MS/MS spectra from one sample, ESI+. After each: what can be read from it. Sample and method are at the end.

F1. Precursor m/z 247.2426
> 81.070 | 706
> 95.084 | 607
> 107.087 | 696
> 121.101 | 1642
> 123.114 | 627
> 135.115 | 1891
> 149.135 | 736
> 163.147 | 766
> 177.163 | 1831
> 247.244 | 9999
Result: The ion is C18H31+. A better scan would help confirm this. Retention time: 6.3 min.

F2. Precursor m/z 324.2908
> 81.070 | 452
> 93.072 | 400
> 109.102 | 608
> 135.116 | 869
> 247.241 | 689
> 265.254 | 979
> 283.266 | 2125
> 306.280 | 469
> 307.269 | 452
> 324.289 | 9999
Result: The ion is C20H38NO2+. Retention time: 6.4 min.

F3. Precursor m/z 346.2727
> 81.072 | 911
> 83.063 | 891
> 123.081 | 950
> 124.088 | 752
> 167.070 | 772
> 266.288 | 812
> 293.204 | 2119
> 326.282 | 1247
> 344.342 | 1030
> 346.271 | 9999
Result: Tentative composition C22H36NO2+. A better scan would help confirm this. Retention time: 6.4 min.

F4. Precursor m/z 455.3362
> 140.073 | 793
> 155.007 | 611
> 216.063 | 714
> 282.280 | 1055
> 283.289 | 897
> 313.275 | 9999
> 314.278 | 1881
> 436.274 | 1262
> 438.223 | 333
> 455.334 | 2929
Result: Tentative composition C24H48NaO6+. A better scan would help confirm this. Retention time: 6.4 min.
Peak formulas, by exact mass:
455.334: C24H48NaO6+ precursor
313.275: C19H37O3+

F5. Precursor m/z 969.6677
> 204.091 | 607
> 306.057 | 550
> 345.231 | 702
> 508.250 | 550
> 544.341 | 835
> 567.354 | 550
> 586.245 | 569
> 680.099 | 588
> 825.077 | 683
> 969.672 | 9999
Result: The ion is C48H98NaO17+. This ion alone may not settle the call. Retention time: 6.4 min.

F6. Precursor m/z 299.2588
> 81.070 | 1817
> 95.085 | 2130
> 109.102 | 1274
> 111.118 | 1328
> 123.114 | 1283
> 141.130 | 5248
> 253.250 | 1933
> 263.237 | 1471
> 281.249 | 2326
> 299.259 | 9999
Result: Likely formula C18H34O3 ([M+H]+, ion C18H35O3+). Retention time: 6.5 min.
Peak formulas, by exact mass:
299.259: C18H35O3+ precursor
281.249: C18H33O2+ loss of H2O
263.237: C18H31O+ loss of 2 H2O
109.102: C8H13+
95.085: C7H11+
81.070: C6H9+
Possible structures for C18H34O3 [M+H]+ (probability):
10-Oxooctadecanoic acid, CCCCCCCCC(=O)CCCCCCCCC(=O)O, p=0.25
FA 18:1+1O, CCCCCCCCC1OC1CCCCCCCC(=O)O, p=0.05
something else, p=0.70

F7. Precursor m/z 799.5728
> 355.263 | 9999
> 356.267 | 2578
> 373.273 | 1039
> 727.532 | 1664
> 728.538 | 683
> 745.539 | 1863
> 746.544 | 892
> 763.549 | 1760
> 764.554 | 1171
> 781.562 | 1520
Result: Likely formula C48H78O9 ([M+H]+, ion C48H79O9+). Retention time: 6.5 min.
Peak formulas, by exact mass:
781.562: C48H77O8+ loss of H2O
763.549: C48H75O7+ loss of 2 H2O
745.539: C48H73O6+ loss of 3 H2O
727.532: C48H71O5+ loss of H8O4
373.273: C24H37O3+
355.263: C24H35O2+
Possible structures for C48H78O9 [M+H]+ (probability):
CC(CCC(=O)OC1CCC2(C)C(C1)CC(O)C1C2CC(O)C2(C)C(C(C)CCC(=O)O)CCC12)C1CCC2C3C(O)CC4CC(O)CCC4(C)C3CC(O)C12C, p=0.48
CC(CCC(=O)OC(=O)CCC(C)C1CCC2C3C(O)CC4CC(O)CCC4(C)C3CC(O)C12C)C1CCC2C3C(O)CC4CC(O)CCC4(C)C3CC(O)C12C, p=0.07
something else, p=0.45

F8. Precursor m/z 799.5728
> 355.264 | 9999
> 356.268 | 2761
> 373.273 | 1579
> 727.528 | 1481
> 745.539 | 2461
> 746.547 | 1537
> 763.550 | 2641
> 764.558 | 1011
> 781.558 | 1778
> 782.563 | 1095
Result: Likely formula C48H78O9 ([M+H]+, ion C48H79O9+). Retention time: 6.6 min.
Peak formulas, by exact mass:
781.558: C48H77O8+ loss of H2O
763.550: C48H75O7+ loss of 2 H2O
745.539: C48H73O6+ loss of 3 H2O
727.528: C48H71O5+ loss of H8O4
373.273: C24H37O3+
355.264: C24H35O2+
Possible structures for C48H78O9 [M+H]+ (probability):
CC(CCC(=O)OC1CCC2(C)C(C1)CC(O)C1C2CC(O)C2(C)C(C(C)CCC(=O)O)CCC12)C1CCC2C3C(O)CC4CC(O)CCC4(C)C3CC(O)C12C, p=0.48
CC(CCC(=O)OC(=O)CCC(C)C1CCC2C3C(O)CC4CC(O)CCC4(C)C3CC(O)C12C)C1CCC2C3C(O)CC4CC(O)CCC4(C)C3CC(O)C12C, p=0.07
something else, p=0.45

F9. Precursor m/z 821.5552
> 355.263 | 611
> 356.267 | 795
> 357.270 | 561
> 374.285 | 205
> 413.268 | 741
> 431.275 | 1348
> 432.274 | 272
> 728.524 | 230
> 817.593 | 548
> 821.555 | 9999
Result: Tentative composition C48H78NaO9+. Retention time: 6.6 min.
Possible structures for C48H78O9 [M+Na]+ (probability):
CC(CCC(=O)OC1CCC2(C)C(C1)CC(O)C1C2CC(O)C2(C)C(C(C)CCC(=O)O)CCC12)C1CCC2C3C(O)CC4CC(O)CCC4(C)C3CC(O)C12C, p=0.14
something else, p=0.86

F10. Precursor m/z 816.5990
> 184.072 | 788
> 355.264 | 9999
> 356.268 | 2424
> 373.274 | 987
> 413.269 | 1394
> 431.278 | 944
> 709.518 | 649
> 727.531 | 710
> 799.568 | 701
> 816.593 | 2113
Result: Likely formula C48H78O9 ([M+NH4]+, ion C48H82NO9+). Likely class: Steroids and steroid derivatives. Retention time: 6.6 min.
Peak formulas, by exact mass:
816.593: C48H82NO9+ precursor
799.568: C48H79O9+ loss of NH3
727.531: C48H71O5+ loss of H11NO4
431.278: C26H39O5+
413.269: C26H37O4+
373.274: C24H37O3+
355.264: C24H35O2+
Possible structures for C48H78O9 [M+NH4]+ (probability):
CC(CCC(=O)OC1CCC2(C)C(C1)CC(O)C1C2CC(O)C2(C)C(C(C)CCC(=O)O)CCC12)C1CCC2C3C(O)CC4CC(O)CCC4(C)C3CC(O)C12C, p=0.39
something else, p=0.61

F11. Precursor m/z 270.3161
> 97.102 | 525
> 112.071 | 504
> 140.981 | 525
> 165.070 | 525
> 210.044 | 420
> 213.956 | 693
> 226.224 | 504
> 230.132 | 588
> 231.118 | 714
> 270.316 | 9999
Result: Tentative composition C18H40N+. Retention time: 6.6 min.

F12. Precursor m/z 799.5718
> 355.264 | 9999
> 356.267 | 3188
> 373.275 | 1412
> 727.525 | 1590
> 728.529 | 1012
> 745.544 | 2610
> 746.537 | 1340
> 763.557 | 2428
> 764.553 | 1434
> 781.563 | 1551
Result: Likely formula C48H78O9 ([M+H]+, ion C48H79O9+). Retention time: 6.6 min.
Peak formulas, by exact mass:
781.563: C48H77O8+ loss of H2O
763.557: C48H75O7+ loss of 2 H2O
745.544: C48H73O6+ loss of 3 H2O
727.525: C48H71O5+ loss of H8O4
373.275: C24H37O3+
355.264: C24H35O2+
Possible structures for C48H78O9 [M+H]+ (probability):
CC(CCC(=O)OC1CCC2(C)C(C1)CC(O)C1C2CC(O)C2(C)C(C(C)CCC(=O)O)CCC12)C1CCC2C3C(O)CC4CC(O)CCC4(C)C3CC(O)C12C, p=0.48
CC(CCC(=O)OC(=O)CCC(C)C1CCC2C3C(O)CC4CC(O)CCC4(C)C3CC(O)C12C)C1CCC2C3C(O)CC4CC(O)CCC4(C)C3CC(O)C12C, p=0.07
something else, p=0.45

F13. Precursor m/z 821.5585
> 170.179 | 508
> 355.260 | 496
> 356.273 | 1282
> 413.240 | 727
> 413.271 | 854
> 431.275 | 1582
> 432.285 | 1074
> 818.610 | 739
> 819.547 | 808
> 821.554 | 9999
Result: Tentative composition C48H78NaO9+. A better scan would help confirm this. Retention time: 6.6 min.

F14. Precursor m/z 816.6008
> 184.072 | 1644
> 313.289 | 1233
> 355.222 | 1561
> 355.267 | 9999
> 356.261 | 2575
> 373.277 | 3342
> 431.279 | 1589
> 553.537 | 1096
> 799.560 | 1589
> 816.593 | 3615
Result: Tentative composition C48H82NO9+. A better scan would help confirm this. Retention time: 6.6 min.

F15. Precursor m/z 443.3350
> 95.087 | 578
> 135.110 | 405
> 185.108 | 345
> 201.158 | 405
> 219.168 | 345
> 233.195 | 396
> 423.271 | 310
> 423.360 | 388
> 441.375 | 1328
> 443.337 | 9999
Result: The ion is C23H48NaO6+. This ion alone may not settle the call. Retention time: 6.6 min.

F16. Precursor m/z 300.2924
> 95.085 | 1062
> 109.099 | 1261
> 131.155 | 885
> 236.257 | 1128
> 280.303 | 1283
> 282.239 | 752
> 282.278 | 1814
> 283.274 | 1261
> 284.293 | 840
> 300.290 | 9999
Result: The ion is C18H38NO2+. A better scan would help confirm this. Retention time: 6.6 min.

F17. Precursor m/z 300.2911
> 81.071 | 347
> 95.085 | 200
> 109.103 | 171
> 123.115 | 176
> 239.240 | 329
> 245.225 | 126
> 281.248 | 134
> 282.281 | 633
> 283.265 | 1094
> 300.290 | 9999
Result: Likely Palmitoylethanolamide, CCCCCCCCCCCCCCCC(=O)NCCO or a close isomer (C18H37NO2, [M+H]+). Likely class: Organonitrogen compounds. Retention time: 6.6 min.
Peak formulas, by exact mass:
300.290: C18H38NO2+ precursor
283.265: C18H35O2+ loss of NH3
282.281: C18H36NO+ loss of H2O
95.085: C7H11+
81.071: C6H9+
Possible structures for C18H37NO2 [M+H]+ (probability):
Palmitoylethanolamide, CCCCCCCCCCCCCCCC(=O)NCCO, p=0.71
2-aminoethyl hexadecanoate, CCCCCCCCCCCCCCCC(=O)OCCN, p=0.04
something else, p=0.25

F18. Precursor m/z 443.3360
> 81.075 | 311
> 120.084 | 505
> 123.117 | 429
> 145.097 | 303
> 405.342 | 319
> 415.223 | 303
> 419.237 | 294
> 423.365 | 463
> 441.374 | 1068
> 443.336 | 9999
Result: Fragments with one fitting formula: 123.117 C9H15+. No confident formula. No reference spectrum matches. Retention time: 6.6 min.

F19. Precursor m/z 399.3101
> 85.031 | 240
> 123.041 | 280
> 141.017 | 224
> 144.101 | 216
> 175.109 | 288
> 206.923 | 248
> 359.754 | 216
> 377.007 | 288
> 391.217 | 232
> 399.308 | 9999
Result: Tentative composition C21H44NaO5+. This ion alone may not settle the call. Retention time: 6.6 min.

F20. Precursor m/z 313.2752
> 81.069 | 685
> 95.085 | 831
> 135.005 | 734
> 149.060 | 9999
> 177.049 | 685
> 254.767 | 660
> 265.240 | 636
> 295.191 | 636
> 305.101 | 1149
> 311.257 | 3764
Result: The ion is C19H37O3+. A better scan would help confirm this. Retention time: 6.8 min.

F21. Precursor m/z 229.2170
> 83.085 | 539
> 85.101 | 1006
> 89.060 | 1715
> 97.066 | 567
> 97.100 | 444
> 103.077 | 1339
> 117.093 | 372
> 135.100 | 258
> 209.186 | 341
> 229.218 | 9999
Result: Likely formula C14H28O2 ([M+H]+, ion C14H29O2+). Likely class: Fatty Acyls. Retention time: 6.8 min.
Peak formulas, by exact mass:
229.218: C14H29O2+ precursor
103.077: C5H11O2+
97.100: C7H13+
97.066: C6H9O+
85.101: C6H13+
83.085: C6H11+

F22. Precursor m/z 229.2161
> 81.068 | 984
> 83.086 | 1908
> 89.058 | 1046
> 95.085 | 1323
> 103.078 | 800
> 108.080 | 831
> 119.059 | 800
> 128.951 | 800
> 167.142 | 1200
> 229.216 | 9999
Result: Likely formula C14H28O2 ([M+H]+, ion C14H29O2+). Retention time: 6.9 min.

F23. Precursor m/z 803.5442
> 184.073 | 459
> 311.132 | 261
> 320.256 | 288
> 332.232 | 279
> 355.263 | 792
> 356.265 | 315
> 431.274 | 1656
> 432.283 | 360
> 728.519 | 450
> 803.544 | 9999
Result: Tentative composition C48H76NaO8+. This ion alone may not settle the call. Retention time: 6.9 min.

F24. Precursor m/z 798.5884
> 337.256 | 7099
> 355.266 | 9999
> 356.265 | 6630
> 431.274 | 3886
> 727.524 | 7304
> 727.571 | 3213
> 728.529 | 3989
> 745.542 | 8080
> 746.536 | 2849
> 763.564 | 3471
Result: [M+H]+ of C48H79NO8, probably CC(CCC(=O)NC1CCC2(C)C(C1)CC(O)C1C2CC(O)C2(C)C(C(C)CCC(=O)O)CCC12)C1CCC2C3C(O)CC4CC(O)CCC4(C)C3CC(O)C12C. Likely class: Steroids and steroid derivatives. Retention time: 6.9 min.
Peak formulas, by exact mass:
746.536: C47H72NO6+ loss of CH8O2
745.542: C48H73O6+ loss of 2 H2O + NH3
728.529: C47H70NO5+ loss of CH10O3
431.274: C33H35+
355.266: C24H35O2+
Possible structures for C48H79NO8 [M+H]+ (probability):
CC(CCC(=O)NC1CCC2(C)C(C1)CC(O)C1C2CC(O)C2(C)C(C(C)CCC(=O)O)CCC12)C1CCC2C3C(O)CC4CC(O)CCC4(C)C3CC(O)C12C, p=0.70
something else, p=0.30

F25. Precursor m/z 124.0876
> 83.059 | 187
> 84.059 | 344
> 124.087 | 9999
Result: Tentative composition C6H10N3+. A better scan would help confirm this. Retention time: 6.9 min.

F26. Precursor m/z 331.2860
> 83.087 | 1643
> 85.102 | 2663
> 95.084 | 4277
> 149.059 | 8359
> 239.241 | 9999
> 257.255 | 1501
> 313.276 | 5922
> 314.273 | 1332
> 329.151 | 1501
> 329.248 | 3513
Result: Tentative composition C19H39O4+. Some main peaks are unassigned, so the spectrum may be mixed. Retention time: 7.0 min.

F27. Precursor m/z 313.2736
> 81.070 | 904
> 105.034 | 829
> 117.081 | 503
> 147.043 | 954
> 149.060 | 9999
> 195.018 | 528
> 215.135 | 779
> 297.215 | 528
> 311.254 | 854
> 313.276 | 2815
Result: The ion is C19H37O3+. A better scan would help confirm this. Retention time: 7.0 min.

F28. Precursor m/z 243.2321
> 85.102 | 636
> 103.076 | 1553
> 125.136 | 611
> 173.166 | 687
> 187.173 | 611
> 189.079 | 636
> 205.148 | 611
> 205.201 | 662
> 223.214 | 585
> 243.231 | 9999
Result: Likely formula C15H30O2 ([M+H]+, ion C15H31O2+). Retention time: 7.0 min.

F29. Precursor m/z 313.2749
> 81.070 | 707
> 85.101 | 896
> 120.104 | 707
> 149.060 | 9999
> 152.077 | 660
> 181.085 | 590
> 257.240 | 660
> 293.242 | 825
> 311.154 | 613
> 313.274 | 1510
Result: The ion is C19H37O3+. A better scan would help confirm this. Retention time: 7.0 min.

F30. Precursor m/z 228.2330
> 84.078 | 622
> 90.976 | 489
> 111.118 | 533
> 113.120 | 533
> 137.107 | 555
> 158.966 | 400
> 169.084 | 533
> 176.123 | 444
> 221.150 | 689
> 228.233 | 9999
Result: Tentative composition C14H30NO+. A better scan would help confirm this. Retention time: 7.1 min.

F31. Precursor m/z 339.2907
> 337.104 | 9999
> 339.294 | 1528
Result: The ion is C21H39O3+. A better scan would help confirm this. Some main peaks are unassigned, so the spectrum may be mixed. Retention time: 7.1 min.

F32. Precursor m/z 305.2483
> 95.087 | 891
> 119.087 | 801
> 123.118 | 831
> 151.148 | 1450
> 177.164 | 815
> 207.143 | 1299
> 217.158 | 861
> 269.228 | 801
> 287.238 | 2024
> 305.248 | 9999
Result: The ion is C20H33O2+. Retention time: 7.1 min.

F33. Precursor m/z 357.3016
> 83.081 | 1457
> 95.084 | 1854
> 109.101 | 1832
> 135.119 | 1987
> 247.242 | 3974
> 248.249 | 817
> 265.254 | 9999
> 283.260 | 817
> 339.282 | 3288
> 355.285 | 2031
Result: Likely formula C21H40O4 ([M+H]+, ion C21H41O4+). Retention time: 7.2 min.
Peak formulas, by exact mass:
265.254: C18H33O+ loss of C3H8O3
247.242: C18H31+
109.101: C8H13+

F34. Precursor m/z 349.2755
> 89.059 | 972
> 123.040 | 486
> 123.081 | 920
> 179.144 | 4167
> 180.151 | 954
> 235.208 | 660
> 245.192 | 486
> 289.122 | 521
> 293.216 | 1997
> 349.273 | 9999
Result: Tentative composition C22H37O3+. Retention time: 7.2 min.
Peak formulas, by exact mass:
349.273: C22H37O3+ precursor
245.192: C17H25O+
235.208: C16H27O+
179.144: C12H19O+
123.081: C8H11O+
Possible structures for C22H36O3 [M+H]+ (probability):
CCCC=Cc1oc(CCCCCCCCCCC(=O)O)c(C)c1C, p=0.21
12,15-Epoxy-13,14-dimethyleicosa-10,12,14-trienoic acid, CCCCCc1oc(C=CCCCCCCCCC(=O)O)c(C)c1C, p=0.09
C=CCC1(C(C)C)CCC(C)(C(O)CC(=O)C(C)=CCCC(=C)C)O1, p=0.05
something else, p=0.65

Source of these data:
Organism: Homo sapiens
Instrument: impact
Study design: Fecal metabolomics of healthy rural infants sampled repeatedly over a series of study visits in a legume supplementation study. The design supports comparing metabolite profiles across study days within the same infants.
Extract: ethanol-water (9:1)
Time: day 6
Material: feces
Clinical group: healthy
Method: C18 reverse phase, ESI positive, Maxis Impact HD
Study: Malawi Legume Study
